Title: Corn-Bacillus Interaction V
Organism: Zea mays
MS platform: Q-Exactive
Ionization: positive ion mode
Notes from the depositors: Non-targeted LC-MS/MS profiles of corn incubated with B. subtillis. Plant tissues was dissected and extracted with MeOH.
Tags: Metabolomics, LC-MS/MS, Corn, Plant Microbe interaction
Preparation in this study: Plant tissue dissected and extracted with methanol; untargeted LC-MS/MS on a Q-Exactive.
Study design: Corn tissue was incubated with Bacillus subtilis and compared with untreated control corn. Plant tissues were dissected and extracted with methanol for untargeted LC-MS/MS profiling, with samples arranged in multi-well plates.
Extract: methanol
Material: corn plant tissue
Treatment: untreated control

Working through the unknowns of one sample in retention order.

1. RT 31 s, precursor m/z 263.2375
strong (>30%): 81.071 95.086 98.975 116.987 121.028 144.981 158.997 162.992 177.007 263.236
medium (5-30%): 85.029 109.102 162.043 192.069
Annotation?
Ion formula probably C18H31O+. Much of the strong signal is not assigned to this ion.

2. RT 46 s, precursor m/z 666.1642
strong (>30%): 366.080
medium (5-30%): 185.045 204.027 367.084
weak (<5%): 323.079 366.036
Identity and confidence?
Candidate ion formulas, none certain: C27H33NNaO17+, score 0.31. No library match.

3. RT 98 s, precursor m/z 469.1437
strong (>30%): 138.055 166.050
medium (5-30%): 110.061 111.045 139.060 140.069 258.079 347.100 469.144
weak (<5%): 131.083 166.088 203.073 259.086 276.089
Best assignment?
Likely metal adduct ion.

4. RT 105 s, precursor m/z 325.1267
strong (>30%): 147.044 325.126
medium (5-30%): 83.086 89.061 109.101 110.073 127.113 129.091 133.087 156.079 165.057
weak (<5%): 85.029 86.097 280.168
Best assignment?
Fragments with one fitting formula: 109.101 C8H13+, 85.029 C4H5O2+, 83.086 C6H11+. No confident formula. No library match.

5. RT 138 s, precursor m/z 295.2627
strong (>30%): 81.070 [C6H9+] 83.086 [C6H11+] 95.086 [C7H11+] 97.101 [C7H13+] 109.101 [C8H13+] 135.044 232.928 245.226 [C18H29+ loss of CH6O2] 250.939
medium (5-30%): 121.101 [C9H13+] 133.102 [C10H13+] 135.117 [C10H15+] 204.933 263.237 [C18H31O+ loss of CH4O]
Best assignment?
Ion formula probably C19H35O2+.

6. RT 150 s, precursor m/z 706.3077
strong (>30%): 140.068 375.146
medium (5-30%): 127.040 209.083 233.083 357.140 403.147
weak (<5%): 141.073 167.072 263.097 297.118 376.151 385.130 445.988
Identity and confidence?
Composition C35H48NO14+; not identified further. This scan alone may not settle the call. Much of the strong signal is not assigned to this ion.

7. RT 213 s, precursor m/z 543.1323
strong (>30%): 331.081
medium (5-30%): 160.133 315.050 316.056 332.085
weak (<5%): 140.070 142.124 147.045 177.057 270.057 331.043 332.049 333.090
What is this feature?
Fragments with one fitting formula: 160.133 C8H18NO2+. Candidate ion formulas, none certain: C17H28N4O14P+, score 0.11. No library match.

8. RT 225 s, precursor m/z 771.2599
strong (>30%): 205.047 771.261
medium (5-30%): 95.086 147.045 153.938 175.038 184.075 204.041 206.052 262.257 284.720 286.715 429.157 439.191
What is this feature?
Fragments with one fitting formula: 95.086 C7H11+. No confident formula. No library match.

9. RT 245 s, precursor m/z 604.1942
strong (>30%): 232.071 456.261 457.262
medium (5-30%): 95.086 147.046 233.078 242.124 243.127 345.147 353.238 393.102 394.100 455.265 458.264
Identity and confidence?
Fragments with one fitting formula: 95.086 C7H11+. No confident formula. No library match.

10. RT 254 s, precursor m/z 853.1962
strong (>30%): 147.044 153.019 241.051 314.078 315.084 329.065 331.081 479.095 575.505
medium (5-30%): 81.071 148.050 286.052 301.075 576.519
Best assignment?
Fragments with one fitting formula: 81.071 C6H9+. No confident formula. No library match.

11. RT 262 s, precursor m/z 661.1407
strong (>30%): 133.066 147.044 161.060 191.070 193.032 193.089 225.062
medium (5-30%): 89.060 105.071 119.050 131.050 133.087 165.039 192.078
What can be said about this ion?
Fragments with one fitting formula: 133.087 C6H13O3+, 105.071 C8H9+, 89.060 C4H9O2+. No confident formula. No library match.

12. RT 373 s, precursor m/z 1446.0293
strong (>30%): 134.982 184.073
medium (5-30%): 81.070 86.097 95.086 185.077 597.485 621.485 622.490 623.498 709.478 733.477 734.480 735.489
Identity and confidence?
Fragments with one fitting formula: 95.086 C7H11+, 86.097 C5H12N+, 81.070 C6H9+. No confident formula. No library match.

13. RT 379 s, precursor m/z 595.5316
strong (>30%): 81.070 [C6H9+] 95.086 [C7H11+] 103.039 [C4H7O3+] 109.101 [C8H13+] 279.232 [C18H31O2+]
medium (5-30%): 99.081 [C6H11O+] 113.097 121.101 [C9H13+] 123.117 [C9H15+] 137.134 243.211 [C18H27+] 261.221 [C18H29O+] 280.240 293.247 [C19H33O2+]
What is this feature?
Ion formula probably C37H71O5+.

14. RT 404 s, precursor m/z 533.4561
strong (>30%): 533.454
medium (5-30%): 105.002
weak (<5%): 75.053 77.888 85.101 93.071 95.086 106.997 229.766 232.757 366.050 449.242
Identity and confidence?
Fragments with one fitting formula: 95.086 C7H11+, 85.101 C6H13+. No confident formula. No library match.

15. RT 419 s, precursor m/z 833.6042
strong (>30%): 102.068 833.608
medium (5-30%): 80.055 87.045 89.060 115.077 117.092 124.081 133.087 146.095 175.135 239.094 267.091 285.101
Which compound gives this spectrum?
Fragments with one fitting formula: 89.060 C4H9O2+. Commonly read as 89.060 (polyethylene glycol unit), though other structures fit. No confident formula. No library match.
